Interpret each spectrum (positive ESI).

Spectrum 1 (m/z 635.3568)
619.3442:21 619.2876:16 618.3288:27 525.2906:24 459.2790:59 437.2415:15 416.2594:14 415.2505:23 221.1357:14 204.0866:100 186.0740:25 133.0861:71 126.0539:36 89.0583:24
Precursor loses NH3 to 618.3288. Small ions: 133.0861 C6H13O3+, 89.0583 C4H9O2+. No confident formula. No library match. RT = 2.5 min

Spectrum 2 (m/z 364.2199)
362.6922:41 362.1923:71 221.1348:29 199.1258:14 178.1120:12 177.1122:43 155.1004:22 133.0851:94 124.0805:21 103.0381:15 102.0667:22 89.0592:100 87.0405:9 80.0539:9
Small ions: 103.0381 C4H7O3+, 89.0592 C4H9O2+. No confident formula. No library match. RT = 3.1 min

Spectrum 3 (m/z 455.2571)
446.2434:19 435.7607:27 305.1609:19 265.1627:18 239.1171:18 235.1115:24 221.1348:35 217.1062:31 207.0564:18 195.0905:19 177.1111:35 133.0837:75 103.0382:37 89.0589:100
Small ions: 103.0382 C4H7O3+, 89.0589 C4H9O2+. No confident formula. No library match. RT = 3.3 min

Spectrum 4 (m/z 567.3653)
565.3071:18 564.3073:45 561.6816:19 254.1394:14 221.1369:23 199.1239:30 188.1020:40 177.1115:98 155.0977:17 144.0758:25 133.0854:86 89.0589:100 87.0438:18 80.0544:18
Small ions: 133.0854 C6H13O3+, 89.0589 C4H9O2+, 87.0438 C4H7O2+. No confident formula. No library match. RT = 3.8 min

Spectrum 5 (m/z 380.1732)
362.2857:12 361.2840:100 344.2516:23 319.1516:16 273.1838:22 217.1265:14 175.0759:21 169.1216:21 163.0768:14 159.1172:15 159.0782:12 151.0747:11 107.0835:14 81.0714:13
Small ions: 169.1216 C10H17O2+. No confident formula. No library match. RT = 4.5 min

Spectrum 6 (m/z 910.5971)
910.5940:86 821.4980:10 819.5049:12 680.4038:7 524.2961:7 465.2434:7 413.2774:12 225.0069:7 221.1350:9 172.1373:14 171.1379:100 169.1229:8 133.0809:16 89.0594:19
Small ions: 171.1379 C10H19O2+, 89.0594 C4H9O2+. No confident formula. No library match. RT = 5.0 min

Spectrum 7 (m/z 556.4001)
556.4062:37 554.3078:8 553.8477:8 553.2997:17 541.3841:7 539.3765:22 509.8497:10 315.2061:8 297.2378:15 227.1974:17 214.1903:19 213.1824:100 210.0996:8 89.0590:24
Ion formula probably C34H54NO5+. The call may need more than this one scan. Confidence 0.52. RT = 5.9 min.
Peak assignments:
- m/z 213.1824 C13H25O2+

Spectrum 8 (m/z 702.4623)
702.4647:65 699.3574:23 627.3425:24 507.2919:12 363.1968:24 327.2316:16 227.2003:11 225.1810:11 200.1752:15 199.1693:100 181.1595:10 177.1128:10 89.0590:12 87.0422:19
Small ions: 89.0590 C4H9O2+. No confident formula. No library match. RT = 6.0 min

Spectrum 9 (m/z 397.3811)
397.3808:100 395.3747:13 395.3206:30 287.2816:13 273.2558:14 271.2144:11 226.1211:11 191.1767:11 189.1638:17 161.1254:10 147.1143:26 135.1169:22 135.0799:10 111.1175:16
The ion is C29H49+. A better scan would help confirm this. RT = 8.2 min

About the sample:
Organism or sample type: Homo sapiens
Mass spectrometer: maXis impact HD
Material: stool (fecal swab)
Method: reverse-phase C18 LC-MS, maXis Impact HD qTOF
Extract: 90% ethanol-water
Data set: American Gut Phase 1 - Metabolomics
